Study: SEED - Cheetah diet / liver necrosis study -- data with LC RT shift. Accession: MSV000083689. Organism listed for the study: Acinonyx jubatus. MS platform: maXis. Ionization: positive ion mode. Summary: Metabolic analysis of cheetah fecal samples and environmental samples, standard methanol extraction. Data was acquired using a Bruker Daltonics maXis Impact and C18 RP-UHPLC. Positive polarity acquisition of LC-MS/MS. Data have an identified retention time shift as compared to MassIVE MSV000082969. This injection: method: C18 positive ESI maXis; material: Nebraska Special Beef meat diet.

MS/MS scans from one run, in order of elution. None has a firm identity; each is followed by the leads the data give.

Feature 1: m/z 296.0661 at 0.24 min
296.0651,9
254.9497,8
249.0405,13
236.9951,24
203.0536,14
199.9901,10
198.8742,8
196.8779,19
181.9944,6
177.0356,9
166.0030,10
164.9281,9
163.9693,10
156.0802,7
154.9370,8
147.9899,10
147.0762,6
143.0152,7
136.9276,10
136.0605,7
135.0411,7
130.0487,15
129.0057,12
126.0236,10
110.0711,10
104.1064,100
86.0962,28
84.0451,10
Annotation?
Tentatively Glycero-3-phosphocholine, C[N+](C)(C)CCOP(=O)([O-])OCC(O)CO (C8H20NO6P, [M+K]+). Class: Glycerophospholipids. Confidence 0.58.
Structure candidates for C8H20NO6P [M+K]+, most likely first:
  Glycero-3-phosphocholine, C[N+](C)(C)CCOP(=O)([O-])OCC(O)CO, p=0.58
  not listed, p=0.42

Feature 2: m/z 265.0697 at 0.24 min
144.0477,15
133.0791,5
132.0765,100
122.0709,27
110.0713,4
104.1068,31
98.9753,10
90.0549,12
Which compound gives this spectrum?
Likely Carnosine, NCCC(=O)NC(Cc1cnc[nH]1)C(=O)O (C9H14N4O3, [M+K]+). Class: Peptidomimetics. Another ion of the same compound would help confirm this. Confidence 0.81.

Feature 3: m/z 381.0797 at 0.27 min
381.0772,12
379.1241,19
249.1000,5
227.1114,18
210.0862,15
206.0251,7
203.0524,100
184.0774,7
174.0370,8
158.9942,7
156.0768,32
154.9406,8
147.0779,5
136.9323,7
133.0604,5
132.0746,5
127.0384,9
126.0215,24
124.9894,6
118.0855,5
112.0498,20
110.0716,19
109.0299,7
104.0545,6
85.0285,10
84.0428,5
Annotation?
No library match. No confident formula. Fragments with one fitting formula: 118.0855 C5H12NO2+, 112.0498 C4H6N3O+, 85.0285 C4H5O2+.
